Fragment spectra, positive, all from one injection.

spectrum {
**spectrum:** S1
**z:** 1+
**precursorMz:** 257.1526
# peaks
59.050:4[C3H7O+] 69.070:11[C5H9+] 95.086:6[C7H11+] 105.034:9[C7H5O+] 121.101:9[C9H13+]
163.075:25[C10H11O2+ loss of C7H10] 201.091:100[C13H13O2+ loss of C4H8]
}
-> The ion is C17H21O2+. This scan alone may not settle the call. Elutes at 563 s.

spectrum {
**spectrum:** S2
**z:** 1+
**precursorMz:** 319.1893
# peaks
67.055:12[C5H7+] 69.070:16[C5H9+] 71.086:3 85.065:63[C5H9O+] 95.086:3
101.059:4 157.050:3 161.059:41[C10H9O2+] 163.039:3 163.075:3
175.039:4[C10H7O3+] 175.074:22[C11H11O2+] 177.054:3 185.059:5 187.075:21[C12H11O2+]
189.054:5[C11H9O3+] 189.091:3 191.106:18[C12H15O2+] 201.090:41[C13H13O2+] 202.095:3
203.069:8 217.121:51[C14H17O2+] 218.126:4 219.101:11[C13H15O3+] 227.105:48
228.110:4 231.137:12[C15H19O2+ loss of C4H8O2] 235.133:3 243.137:19[C16H19O2+ loss of C3H8O2] 245.116:100[C15H17O3+ loss of C4H10O]
246.121:12 247.132:5[C15H19O3+ loss of C4H8O] 257.153:5[C17H21O2+ loss of C2H6O2] 273.219:3 283.166:3
301.179:10[C19H25O3+ loss of H2O]
}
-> Ion C19H27O4+, likely [M+H]+ of C19H26O4; structure open. This scan alone may not settle the call. Elutes at 564 s.

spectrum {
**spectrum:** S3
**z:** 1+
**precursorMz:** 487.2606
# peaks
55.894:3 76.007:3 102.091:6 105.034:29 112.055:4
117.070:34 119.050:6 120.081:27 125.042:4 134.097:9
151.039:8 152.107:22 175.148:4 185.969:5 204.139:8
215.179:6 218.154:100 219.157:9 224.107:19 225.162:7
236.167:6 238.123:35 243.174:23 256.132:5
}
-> Formula candidates: C27H39N2O4S+, score 0.25. Small ions: 152.107 C9H14NO+, 134.097 C9H12N+, 120.081 C8H10N+, 117.070 C9H9+. Often a marker: 120.081 (phenylalanine immonium); isomers are possible. Elutes at 565 s.

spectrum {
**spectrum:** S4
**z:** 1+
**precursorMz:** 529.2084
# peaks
89.060:3 105.034:2 117.070:3 122.060:3 238.122:35[C16H16NO+]
239.125:3 260.104:13[C16H15NNaO+] 292.093:100[C16H15NNaO3+] 293.098:9
}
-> Tentatively Asperphenamate, O=C(NC(COC(=O)C(Cc1ccccc1)NC(=O)c1ccccc1)Cc1ccccc1)c1ccccc1 (C32H30N2O4, [M+Na]+). Elutes at 568 s.
Ranked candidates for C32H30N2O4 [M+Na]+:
  Asperphenamate, O=C(NC(COC(=O)C(Cc1ccccc1)NC(=O)c1ccccc1)Cc1ccccc1)c1ccccc1: 0.67
  Aurantiamide benzoate, O=C(NC(Cc1ccccc1)C(=O)NC(COC(=O)c1ccccc1)Cc1ccccc1)c1ccccc1: 0.04
  other: 0.29

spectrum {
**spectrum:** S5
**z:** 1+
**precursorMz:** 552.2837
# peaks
91.055:2 105.034:25[C7H5O+] 117.070:13[C9H9+] 122.060:3 134.097:8[C9H12N+]
224.106:21[C15H14NO+] 225.108:2 238.122:100[C16H16NO+] 239.126:10 256.132:23[C16H18NO2+]
266.092:3 471.150:2
}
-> Ion C34H38N3O4+, likely [M+NH4]+ of C34H34N2O4; structure open. Elutes at 572 s.
Ranked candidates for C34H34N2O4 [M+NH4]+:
  O=C(NC(COC(=O)C(CCCc1ccccc1)NC(=O)c1ccccc1)Cc1ccccc1)c1ccccc1 (in silico): 0.14
  other: 0.86

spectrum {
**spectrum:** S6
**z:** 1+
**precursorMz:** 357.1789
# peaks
50.895:2 54.082:2 55.007:2 121.065:100[C8H9O+] 122.068:4
161.096:13[C11H13O+] 177.091:3 213.995:3 249.185:13 250.187:3
}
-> Ion C20H25N2O4+, likely [M+H]+ of C20H24N2O4; structure open. Elutes at 575 s.

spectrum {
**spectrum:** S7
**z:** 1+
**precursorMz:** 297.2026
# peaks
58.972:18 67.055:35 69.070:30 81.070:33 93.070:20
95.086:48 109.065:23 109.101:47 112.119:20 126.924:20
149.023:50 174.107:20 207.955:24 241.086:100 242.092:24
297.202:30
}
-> The ion is C15H30NaO4+. Another ion of the same compound would help confirm this. Elutes at 576 s.

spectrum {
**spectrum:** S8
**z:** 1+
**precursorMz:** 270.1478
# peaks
62.079:12 95.086:17[C7H11+] 108.045:16[C6H6NO+] 109.101:16[C8H13+] 117.070:20[C9H9+]
119.049:100[C8H7O+] 121.102:13[C9H13+] 143.073:85[C10H9N+•] 155.106:18[C9H15O2+] 171.091:31
230.211:95
}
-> Tentatively Mepronil, Cc1ccccc1C(=O)Nc1cccc(OC(C)C)c1 (C17H19NO2, [M+H]+). Likely class: Benzene and substituted derivatives. Elutes at 580 s.
Ranked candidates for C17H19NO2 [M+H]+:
  Mepronil, Cc1ccccc1C(=O)Nc1cccc(OC(C)C)c1: 0.53
  other: 0.47

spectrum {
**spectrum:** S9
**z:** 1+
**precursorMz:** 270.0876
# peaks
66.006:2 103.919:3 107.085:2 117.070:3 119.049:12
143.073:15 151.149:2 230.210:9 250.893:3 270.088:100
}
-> Small ions: 117.070 C9H9+, 107.085 C8H11+. Elutes at 580 s.

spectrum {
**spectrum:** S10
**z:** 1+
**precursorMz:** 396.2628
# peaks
100.112:42[C6H14N+] 142.122:100[C8H16NO+] 143.126:3 170.117:25[C9H16NO2+]
}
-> Ion C24H34N3O2+, likely [M+H]+ of C24H33N3O2; structure open. Elutes at 581 s.

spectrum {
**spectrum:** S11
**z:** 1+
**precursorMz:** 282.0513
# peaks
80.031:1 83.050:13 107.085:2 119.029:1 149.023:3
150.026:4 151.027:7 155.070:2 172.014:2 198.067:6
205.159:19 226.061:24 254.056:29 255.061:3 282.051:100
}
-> Precursor loses CO to 254.056. Small ions: 155.070 C8H11O3+, 107.085 C8H11+, 83.050 C5H7O+. Elutes at 583 s.

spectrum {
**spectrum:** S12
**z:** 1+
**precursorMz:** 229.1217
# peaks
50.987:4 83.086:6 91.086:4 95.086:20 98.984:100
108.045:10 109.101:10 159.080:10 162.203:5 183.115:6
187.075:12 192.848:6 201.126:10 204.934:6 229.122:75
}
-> Best ion formula, uncertain: C15H17O2+. This scan alone may not settle the call. Elutes at 583 s.

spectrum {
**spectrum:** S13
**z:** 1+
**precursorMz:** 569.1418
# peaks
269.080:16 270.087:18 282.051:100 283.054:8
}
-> Formula candidates: C32H25O10+, score 0.61. If right, neutral C32H24O10, [M+H]+. Elutes at 592 s.

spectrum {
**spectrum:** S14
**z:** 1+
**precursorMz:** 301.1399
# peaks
67.055:16[C5H7+] 69.070:22[C5H9+] 75.027:20 95.086:25[C7H11+] 148.815:19
162.988:16 189.091:100[C12H13O2+] 217.087:21[C13H13O3+ loss of C3H9NaO] 227.106:25[C15H15O2+ loss of CH7NaO2] 229.122:27[C15H17O2+ loss of CH5NaO2]
231.137:60[C15H19O2+ loss of CH3NaO2] 244.105:88 245.117:85[C15H17O3+ loss of CH5NaO] 282.052:33 283.055:20
301.140:42[precursor]
}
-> Best ion formula, uncertain: C16H22NaO4+. Elutes at 598 s.

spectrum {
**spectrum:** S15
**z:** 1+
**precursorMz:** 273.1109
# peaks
69.070:1[C5H9+] 94.007:1 99.020:1 120.966:1 135.115:1
158.959:1 217.122:2[C14H17O2+ loss of C2O2] 231.100:1[C14H15O3+ loss of C2H2O] 231.214:2 244.263:1
255.100:12[C16H15O3+ loss of H2O] 255.173:3 256.106:1 258.088:2[C15H14O4+•] 273.111:100[precursor]
}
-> Best ion formula, uncertain: C16H17O4+. Elutes at 599 s.

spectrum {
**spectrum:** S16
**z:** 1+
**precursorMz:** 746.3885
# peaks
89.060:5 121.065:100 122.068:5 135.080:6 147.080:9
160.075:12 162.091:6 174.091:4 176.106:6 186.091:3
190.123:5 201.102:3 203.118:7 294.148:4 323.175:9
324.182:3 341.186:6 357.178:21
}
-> Small ions: 121.065 C8H9O+, 89.060 C4H9O2+. Elutes at 601 s.

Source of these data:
Listed for the study as a whole: Bacteria, Fungi
Mass spectrometer: Q Exactive Plus
Preparation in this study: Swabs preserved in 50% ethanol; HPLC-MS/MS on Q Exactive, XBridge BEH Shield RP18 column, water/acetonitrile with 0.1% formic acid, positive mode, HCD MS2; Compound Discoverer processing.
Material: building material coupon swab
Setting: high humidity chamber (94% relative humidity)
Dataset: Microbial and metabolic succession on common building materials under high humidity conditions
Keywords: metabolomics, built environment
